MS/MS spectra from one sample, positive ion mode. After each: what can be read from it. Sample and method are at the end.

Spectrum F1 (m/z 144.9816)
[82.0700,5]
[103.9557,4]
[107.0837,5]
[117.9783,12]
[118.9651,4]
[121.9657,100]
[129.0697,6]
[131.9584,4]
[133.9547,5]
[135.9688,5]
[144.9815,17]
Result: Reads as inorganic or metal-containing ion. Estimated probability 0.80. tR 8.9 min.

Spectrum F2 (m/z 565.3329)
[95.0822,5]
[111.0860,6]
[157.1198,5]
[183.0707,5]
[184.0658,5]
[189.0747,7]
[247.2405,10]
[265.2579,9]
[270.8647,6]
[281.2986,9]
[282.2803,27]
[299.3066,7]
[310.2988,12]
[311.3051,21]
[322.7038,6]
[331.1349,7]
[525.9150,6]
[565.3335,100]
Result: Formula: undetermined. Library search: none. tR 8.9 min.

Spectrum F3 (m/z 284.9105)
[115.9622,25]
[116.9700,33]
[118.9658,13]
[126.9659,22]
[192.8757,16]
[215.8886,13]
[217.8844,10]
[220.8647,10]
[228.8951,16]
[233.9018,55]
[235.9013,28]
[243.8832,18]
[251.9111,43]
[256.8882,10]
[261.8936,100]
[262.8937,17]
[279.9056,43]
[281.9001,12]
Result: Reads as inorganic or metal-containing ion. This scan alone may not settle the call. Estimated probability 0.77. tR 8.9 min.

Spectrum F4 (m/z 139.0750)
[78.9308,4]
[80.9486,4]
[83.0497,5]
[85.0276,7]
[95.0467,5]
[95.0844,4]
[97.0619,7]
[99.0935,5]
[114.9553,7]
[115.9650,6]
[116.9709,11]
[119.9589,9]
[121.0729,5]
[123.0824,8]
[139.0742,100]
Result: Composition C8H11O2+; not identified further. This scan alone may not settle the call. tR 9.1 min.

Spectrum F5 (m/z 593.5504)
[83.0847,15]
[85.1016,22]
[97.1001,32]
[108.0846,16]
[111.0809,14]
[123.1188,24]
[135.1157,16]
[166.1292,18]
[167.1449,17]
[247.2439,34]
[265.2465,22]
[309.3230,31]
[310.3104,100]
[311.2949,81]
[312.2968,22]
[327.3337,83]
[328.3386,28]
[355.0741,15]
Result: Best ion formula, uncertain: C38H73O4+. Some main peaks are unassigned, so the spectrum may be mixed. tR 9.1 min.

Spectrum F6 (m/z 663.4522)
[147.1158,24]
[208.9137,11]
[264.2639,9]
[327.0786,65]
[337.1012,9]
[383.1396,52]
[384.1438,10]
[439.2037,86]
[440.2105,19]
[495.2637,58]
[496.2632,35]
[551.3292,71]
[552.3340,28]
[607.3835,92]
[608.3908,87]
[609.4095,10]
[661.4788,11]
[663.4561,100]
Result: [M+H]+ of C42H63O4P; best candidate, uncertain: Tris(2,4-di-tert-butylphenyl)phosphate, CC(C)(C)c1ccc(OP(=O)(Oc2ccc(C(C)(C)C)cc2C(C)(C)C)Oc2ccc(C(C)(C)C)cc2C(C)(C)C)c(C(C)(C)C)c1. Estimated probability 0.59. tR 9.1 min.
Ranked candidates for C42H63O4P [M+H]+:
  Tris(2,4-di-tert-butylphenyl)phosphate, CC(C)(C)c1ccc(OP(=O)(Oc2ccc(C(C)(C)C)cc2C(C)(C)C)Oc2ccc(C(C)(C)C)cc2C(C)(C)C)c(C(C)(C)C)c1: 59%
  tris(2,6-ditert-butylphenyl) phosphate, CC(C)(C)c1cccc(C(C)(C)C)c1OP(=O)(Oc1c(C(C)(C)C)cccc1C(C)(C)C)Oc1c(C(C)(C)C)cccc1C(C)(C)C: 4%
  not listed: 37%
Peak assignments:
  147.1158 = C11H15+
  383.1396 = C22H24O4P+
  439.2037 = C26H32O4P+
  440.2105 = C26H33O4P+•
  495.2637 = C30H40O4P+
  551.3292 = C34H48O4P+
  609.4095 = C38H58O4P+ (C4H6 lost)
  663.4561 = precursor

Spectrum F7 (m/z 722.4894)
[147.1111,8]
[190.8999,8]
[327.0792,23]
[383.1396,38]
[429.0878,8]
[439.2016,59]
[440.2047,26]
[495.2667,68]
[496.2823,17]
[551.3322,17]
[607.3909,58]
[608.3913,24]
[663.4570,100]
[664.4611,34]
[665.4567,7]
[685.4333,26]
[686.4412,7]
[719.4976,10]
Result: Best ion formula, uncertain: C44H69NO5P+. Estimated probability 0.58. tR 9.2 min.
Peak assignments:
  383.1396 = C22H24O4P+
  439.2016 = C26H32O4P+
  495.2667 = C30H40O4P+
  551.3322 = C34H48O4P+
  607.3909 = C38H56O4P+
  663.4570 = C42H64O4P+ (C2H5NO lost)

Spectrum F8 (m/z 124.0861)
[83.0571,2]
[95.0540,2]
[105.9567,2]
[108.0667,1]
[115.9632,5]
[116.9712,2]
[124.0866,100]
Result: Best ion formula, uncertain: C6H10N3+. This scan alone may not settle the call. tR 9.2 min.

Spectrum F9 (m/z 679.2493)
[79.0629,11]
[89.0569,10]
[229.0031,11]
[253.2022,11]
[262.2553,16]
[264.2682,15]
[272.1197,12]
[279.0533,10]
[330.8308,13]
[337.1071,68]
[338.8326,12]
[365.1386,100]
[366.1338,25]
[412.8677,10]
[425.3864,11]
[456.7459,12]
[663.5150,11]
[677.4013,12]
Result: Best ion formula, uncertain: C36H35N6O8+. This scan alone may not settle the call. Estimated probability 0.75. tR 9.3 min.

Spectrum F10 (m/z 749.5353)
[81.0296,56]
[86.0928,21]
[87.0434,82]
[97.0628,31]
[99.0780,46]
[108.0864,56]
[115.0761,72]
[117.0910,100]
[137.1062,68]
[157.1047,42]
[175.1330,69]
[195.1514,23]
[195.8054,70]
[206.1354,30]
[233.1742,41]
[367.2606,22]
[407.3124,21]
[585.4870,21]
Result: By mass alone: 115.0761 C6H11O2+, 87.0434 C4H7O2+. Formula: undetermined. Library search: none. tR 9.3 min.

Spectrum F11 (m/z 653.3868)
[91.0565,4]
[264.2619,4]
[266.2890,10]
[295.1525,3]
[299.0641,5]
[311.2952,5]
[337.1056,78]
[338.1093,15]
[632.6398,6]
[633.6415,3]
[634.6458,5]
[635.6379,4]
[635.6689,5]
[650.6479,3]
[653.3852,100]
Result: Best ion formula, uncertain: C35H57O11+. This scan alone may not settle the call. Estimated probability 0.64. tR 9.4 min.
Peak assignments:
  295.1525 = C16H23O5+
  311.2952 = C20H39O2+
  337.1056 = C20H17O5+
  653.3852 = precursor

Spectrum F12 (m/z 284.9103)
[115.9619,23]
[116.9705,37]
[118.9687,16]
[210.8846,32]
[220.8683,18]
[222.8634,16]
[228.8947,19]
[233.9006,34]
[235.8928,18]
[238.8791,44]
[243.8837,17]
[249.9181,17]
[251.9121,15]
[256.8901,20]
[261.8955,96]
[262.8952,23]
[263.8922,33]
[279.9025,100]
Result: Reads as inorganic or metal-containing ion. This scan alone may not settle the call. Estimated probability 0.76. tR 9.4 min.

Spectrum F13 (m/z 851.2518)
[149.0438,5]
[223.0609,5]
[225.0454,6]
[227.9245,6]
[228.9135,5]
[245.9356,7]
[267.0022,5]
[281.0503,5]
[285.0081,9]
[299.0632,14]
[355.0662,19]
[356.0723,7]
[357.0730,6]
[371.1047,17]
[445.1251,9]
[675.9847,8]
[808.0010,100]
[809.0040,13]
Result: Reads as siloxane background ion. This scan alone may not settle the call. Estimated probability 0.93. tR 9.5 min.

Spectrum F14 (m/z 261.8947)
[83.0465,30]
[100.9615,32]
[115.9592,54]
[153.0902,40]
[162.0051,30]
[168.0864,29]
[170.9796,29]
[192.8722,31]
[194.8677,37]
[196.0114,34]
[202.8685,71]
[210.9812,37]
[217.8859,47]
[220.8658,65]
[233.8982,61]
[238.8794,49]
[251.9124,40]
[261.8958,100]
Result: Best ion formula, uncertain: C4H2BrNNaO6+. This scan alone may not settle the call. Some main peaks are unassigned, so the spectrum may be mixed. tR 9.6 min.

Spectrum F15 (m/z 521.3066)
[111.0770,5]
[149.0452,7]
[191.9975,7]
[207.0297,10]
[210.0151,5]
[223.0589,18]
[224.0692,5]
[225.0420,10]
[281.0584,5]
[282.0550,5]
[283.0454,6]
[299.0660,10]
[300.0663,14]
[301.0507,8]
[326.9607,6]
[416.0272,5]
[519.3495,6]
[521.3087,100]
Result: Reads as siloxane background ion. This scan alone may not settle the call. Estimated probability 0.91. tR 9.6 min.

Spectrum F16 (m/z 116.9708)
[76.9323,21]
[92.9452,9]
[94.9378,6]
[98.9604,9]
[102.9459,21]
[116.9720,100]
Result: Reads as inorganic or metal-containing ion. Estimated probability 0.80. tR 9.6 min.

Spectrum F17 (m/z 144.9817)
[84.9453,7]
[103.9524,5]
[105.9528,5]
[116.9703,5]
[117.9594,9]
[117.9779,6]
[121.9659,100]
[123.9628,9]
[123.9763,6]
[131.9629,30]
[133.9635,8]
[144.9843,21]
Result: Reads as inorganic or metal-containing ion. Estimated probability 0.80. tR 9.6 min.

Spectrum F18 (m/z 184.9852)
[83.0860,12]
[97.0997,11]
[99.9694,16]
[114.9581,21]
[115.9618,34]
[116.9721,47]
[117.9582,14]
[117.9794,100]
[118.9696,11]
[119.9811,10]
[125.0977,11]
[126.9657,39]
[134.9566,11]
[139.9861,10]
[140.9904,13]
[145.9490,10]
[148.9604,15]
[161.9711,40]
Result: Reads as inorganic or metal-containing ion. This scan alone may not settle the call. Estimated probability 0.74. tR 9.7 min.

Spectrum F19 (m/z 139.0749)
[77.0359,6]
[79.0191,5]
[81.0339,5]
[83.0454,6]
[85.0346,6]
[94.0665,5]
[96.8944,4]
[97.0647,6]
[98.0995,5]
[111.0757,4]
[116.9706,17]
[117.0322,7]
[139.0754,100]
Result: Composition C8H11O2+; not identified further. This scan alone may not settle the call. tR 9.7 min.

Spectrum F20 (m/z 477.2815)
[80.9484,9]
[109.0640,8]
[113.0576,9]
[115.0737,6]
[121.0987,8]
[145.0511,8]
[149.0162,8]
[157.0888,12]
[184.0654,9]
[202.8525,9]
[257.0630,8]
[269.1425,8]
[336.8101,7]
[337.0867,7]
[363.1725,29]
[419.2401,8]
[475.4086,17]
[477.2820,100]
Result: Formula: undetermined. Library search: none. tR 9.9 min.

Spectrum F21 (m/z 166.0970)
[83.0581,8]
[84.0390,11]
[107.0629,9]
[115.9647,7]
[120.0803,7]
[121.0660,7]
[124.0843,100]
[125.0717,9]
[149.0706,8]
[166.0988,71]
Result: Composition C8H12N3O+; not identified further. This scan alone may not settle the call. Some main peaks are unassigned, so the spectrum may be mixed. tR 10.0 min.

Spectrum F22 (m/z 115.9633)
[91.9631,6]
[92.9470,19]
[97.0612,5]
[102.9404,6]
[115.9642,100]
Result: Reads as inorganic or metal-containing ion. This scan alone may not settle the call. Estimated probability 0.72. tR 10.0 min.

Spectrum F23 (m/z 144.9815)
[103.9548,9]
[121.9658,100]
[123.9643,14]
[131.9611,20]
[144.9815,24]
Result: Reads as inorganic or metal-containing ion. Estimated probability 0.80. tR 10.0 min.

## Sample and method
Acquired on: maXis
Study design: Fecal metabolomics of infants sampled at two time points, with some infants classed by rotavirus vaccine response. The design allows comparison of time points and of responders versus non-responders.
Run type: blank
Title: CMI - UVA Fecal Metabolomics 10.11.2018
Accession: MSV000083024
